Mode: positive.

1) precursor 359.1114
162.0668; 3 / 270.0858; 3 / 298.0807; 11 / 299.0905; 6 C17H15O5+ loss of C2H4O2 / 310.0491; 5 / 326.0800; 9 / 327.0780; 5 / 343.0808; 5 C18H15O7+ loss of CH4 / 344.0874; 8 / 359.1127; 100 C19H19O7+ precursor
Interpretation: C19H19O7+; most likely C19H18O7 as [M+H]+. No structure assigned. Likely class: Flavonoids. (p = 0.81). RT = 5.6 min

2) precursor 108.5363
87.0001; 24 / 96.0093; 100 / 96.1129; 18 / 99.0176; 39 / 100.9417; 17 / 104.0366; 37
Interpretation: Unassigned. RT = 6.0 min

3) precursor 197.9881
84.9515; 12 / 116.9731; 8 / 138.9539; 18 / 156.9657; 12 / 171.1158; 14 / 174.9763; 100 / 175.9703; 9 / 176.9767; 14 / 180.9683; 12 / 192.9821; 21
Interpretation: Likely inorganic or metal-containing ion. (p = 0.80). RT = 7.7 min

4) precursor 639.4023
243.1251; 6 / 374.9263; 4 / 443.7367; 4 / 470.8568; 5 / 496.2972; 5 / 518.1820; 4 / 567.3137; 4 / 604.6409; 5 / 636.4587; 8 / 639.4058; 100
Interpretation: Tentative composition C33H60NaO10+. Another ion of the same compound would help confirm this. RT = 8.0 min

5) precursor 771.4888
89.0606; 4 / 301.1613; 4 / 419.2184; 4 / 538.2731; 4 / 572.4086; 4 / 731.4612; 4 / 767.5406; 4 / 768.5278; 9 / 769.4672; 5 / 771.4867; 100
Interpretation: Tentative composition C39H72NaO13+. Another ion of the same compound would help confirm this. RT = 8.0 min

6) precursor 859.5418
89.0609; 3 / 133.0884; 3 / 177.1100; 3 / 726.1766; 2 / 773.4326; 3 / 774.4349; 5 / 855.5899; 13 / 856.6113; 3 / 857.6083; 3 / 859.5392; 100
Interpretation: Small ions: 89.0609 C4H9O2+. RT = 8.0 min

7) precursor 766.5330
87.0440; 7 C4H7O2+ / 89.0601; 6 C4H9O2+ / 133.0859; 14 C6H13O3+ / 177.1119; 6 C8H17O4+ / 247.2073; 13 C17H27O+ / 248.2113; 7 / 291.2296; 12 C19H31O2+ / 292.2317; 9 / 685.3732; 10 / 766.5334; 100 C39H76NO13+ precursor
Interpretation: Tentative composition C39H76NO13+. (p = 0.75). RT = 8.1 min

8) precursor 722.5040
89.0590; 12 C4H9O2+ (*CCOCCO) / 133.0848; 17 C6H13O3+ (*CCOCCOCCO) / 163.1130; 8 C11H15O+ / 165.0938; 10 / 247.2023; 12 / 291.2302; 20 C19H31O2+ (*CCOCCOc1ccc(CCCCCCCCC)cc1) / 641.3483; 12 / 705.4799; 11 C37H69O12+ loss of NH3 / 706.4894; 5 / 722.5029; 100 C37H72NO12+ precursor
Interpretation: Likely CCCCCCCCCc1ccc(OCCOCCOCCOCCOCCOCCOCCOCCOCCOCCOCCO)cc1 (C37H68O12, [M+NH4]+). Likely class: Phenol ethers. (p = 0.71). RT = 8.1 min.
Ranked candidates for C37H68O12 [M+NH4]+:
CCCCCCCCCc1ccc(OCCOCCOCCOCCOCCOCCOCCOCCOCCOCCOCCO)cc1, p=0.71
CCCCCCC(C)(C)c1ccc(OCCOCCOCCOCCOCCOCCOCCOCCOCCOCCOCCO)cc1, p=0.06
not listed, p=0.23

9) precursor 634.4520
89.0591; 12 C4H9O2+ / 133.0852; 23 C6H13O3+ / 177.1076; 4 / 247.2068; 16 C17H27O+ / 291.2297; 11 C19H31O2+ / 292.2347; 4 / 553.2928; 7 / 617.4326; 14 / 618.4412; 6 / 634.4519; 100 C33H64NO10+ precursor
Interpretation: Tentatively Nonoxynol-9, CCCCCCCCCc1ccc(OCCOCCOCCOCCOCCOCCOCCOCCOCCO)cc1 (C33H60O10, [M+NH4]+). Likely class: Phenol ethers. (p = 0.51). RT = 8.1 min.
Ranked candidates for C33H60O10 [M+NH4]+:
Nonoxynol-9, CCCCCCCCCc1ccc(OCCOCCOCCOCCOCCOCCOCCOCCOCCO)cc1, p=0.51
CCC(C)CCC(CC)c1ccc(OCCOCCOCCOCCOCCOCCOCCOCCOCCO)cc1, p=0.07
CCC(C)CC(C)(CC)c1ccc(OCCOCCOCCOCCOCCOCCOCCOCCOCCO)cc1, p=0.06
CCCCCCC(C)(C)c1ccc(OCCOCCOCCOCCOCCOCCOCCOCCOCCO)cc1, p=0.05
not listed, p=0.31

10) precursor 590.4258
89.0594; 18 / 121.0641; 6 C8H9O+ / 133.0854; 22 / 165.0895; 7 C10H13O2+ / 177.1110; 7 / 247.2049; 16 C17H27O+ / 291.2323; 16 C19H31O2+ / 573.4023; 25 C31H57O9+ loss of NH3 / 574.4001; 9 / 590.4261; 100 C31H60NO9+ precursor
Interpretation: Tentatively CCCCCCCCCc1ccc(OCCOCCOCCOCCOCCOCCOCCOCCO)cc1 or a related isomer (C31H56O9, [M+NH4]+). (p = 0.50). RT = 8.2 min.
Ranked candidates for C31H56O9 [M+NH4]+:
CCCCCCC(C)(C)c1ccc(OCCOCCOCCOCCOCCOCCOCCOCCO)cc1, p=0.19
CCCCCCCCCc1ccc(OCCOCCOCCOCCOCCOCCOCCOCCO)cc1, p=0.18
not listed, p=0.63

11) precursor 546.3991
89.0606; 16 / 133.0856; 16 / 165.0925; 7 / 177.1115; 10 / 247.2064; 20 C17H27O+ / 291.2313; 13 C19H31O2+ / 465.2445; 7 / 529.3723; 44 C29H53O8+ loss of NH3 / 530.3762; 13 / 546.3999; 100 C29H56NO8+ precursor
Interpretation: Tentatively CCCCCCCCCc1ccc(OCCOCCOCCOCCOCCOCCOCCO)cc1 or a related isomer (C29H52O8, [M+NH4]+). (p = 0.51). RT = 8.2 min.
Ranked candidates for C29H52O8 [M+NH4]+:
CCCCCCC(C)(C)c1ccc(OCCOCCOCCOCCOCCOCCOCCO)cc1, p=0.21
CCCCCCCCCc1ccc(OCCOCCOCCOCCOCCOCCOCCO)cc1, p=0.12
not listed, p=0.67

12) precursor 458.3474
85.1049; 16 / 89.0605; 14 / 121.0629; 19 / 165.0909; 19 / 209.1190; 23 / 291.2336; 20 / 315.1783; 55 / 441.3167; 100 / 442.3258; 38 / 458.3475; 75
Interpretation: Small ions: 89.0605 C4H9O2+. Tentative formulas, best first: C25H48NO6+ 0.30. RT = 8.2 min

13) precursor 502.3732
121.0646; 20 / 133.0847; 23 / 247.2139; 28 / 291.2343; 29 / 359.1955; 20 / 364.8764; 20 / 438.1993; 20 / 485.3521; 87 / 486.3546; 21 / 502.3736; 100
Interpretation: Tentative composition C27H52NO7+. This scan alone may not settle the call. RT = 8.2 min

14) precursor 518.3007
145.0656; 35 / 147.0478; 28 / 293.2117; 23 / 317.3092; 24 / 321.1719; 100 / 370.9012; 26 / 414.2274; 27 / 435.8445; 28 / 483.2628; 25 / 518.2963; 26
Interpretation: Neutral losses: H2O + NH3 to 483.2628. RT = 8.7 min

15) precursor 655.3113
396.8504; 12 / 477.2338; 12 / 561.2820; 14 / 564.2733; 13 / 605.2726; 16 C36H37N4O5+ loss of CH6O2 / 619.2929; 28 C37H39N4O5+ loss of 2 H2O / 637.3069; 100 C37H41N4O6+ loss of H2O / 638.2986; 41 / 639.2974; 12 / 655.3182; 25 C37H43N4O7+ precursor
Interpretation: Tentative composition C37H43N4O7+. (p = 0.62). RT = 9.1 min

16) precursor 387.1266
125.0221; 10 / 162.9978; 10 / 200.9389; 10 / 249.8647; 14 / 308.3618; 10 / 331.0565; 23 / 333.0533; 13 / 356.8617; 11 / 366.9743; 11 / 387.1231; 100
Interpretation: Tentative composition C22H19N4OS+. This scan alone may not settle the call. RT = 9.1 min

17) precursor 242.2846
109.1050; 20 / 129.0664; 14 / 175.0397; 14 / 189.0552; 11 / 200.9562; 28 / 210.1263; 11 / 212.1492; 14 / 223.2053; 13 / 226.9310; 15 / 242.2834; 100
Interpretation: Tentative composition C16H36N+. Much of the strong signal is not assigned to this ion. RT = 9.3 min

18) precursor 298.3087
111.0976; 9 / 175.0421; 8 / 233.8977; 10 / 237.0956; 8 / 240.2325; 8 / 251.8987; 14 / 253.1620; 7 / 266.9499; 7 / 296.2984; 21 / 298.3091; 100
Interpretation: Tentative composition C19H40NO+. This scan alone may not settle the call. RT = 11.1 min

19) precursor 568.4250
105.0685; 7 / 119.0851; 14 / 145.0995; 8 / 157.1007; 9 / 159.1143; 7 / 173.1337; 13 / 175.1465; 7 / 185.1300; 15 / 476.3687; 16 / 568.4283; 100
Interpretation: Not annotated. RT = 11.4 min

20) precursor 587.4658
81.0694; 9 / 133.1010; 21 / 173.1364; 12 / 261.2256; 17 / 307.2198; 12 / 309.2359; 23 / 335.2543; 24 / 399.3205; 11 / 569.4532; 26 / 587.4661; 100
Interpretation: Tentative composition C37H63O5+. This scan alone may not settle the call. RT = 12.0 min

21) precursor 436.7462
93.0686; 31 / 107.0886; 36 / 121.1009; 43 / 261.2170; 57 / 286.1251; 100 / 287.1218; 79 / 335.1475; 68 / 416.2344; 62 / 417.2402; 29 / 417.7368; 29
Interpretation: Not annotated. RT = 12.1 min

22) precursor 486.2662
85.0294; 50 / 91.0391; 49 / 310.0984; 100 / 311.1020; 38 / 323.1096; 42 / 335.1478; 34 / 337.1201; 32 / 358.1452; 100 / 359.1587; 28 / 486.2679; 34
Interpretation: Small ions: 91.0391 C3H7O3+, 85.0294 C4H5O2+. RT = 12.2 min

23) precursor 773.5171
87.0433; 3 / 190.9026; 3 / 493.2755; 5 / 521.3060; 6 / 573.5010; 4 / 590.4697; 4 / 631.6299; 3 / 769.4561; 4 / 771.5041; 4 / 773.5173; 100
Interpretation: Small ions: 87.0433 C4H7O2+. RT = 12.5 min

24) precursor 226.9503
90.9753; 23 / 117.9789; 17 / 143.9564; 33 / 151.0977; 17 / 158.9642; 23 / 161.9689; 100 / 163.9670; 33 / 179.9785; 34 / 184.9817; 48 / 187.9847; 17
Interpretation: Likely inorganic or metal-containing ion. This scan alone may not settle the call. (p = 0.78). RT = 12.5 min

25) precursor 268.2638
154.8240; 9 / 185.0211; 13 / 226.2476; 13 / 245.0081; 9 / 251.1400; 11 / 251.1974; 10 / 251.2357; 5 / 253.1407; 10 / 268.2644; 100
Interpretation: Tentative composition C17H34NO+. This scan alone may not settle the call. RT = 12.7 min

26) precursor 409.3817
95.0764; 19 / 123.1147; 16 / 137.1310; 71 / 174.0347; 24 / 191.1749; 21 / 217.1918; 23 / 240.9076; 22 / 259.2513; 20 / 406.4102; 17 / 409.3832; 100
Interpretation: Composition C30H49+; not identified further. This scan alone may not settle the call. Much of the strong signal is not assigned to this ion. RT = 13.0 min

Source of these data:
Organism: Citrus sinensis
Mass spectrometer: maXis 4G
Preparation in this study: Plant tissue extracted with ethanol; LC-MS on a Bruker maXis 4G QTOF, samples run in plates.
Material: Leaf
Health: Sick
Hlb disease rating: 4
Strain: Parson Brown
Genotype: rootstock: Sour Orange
Dataset: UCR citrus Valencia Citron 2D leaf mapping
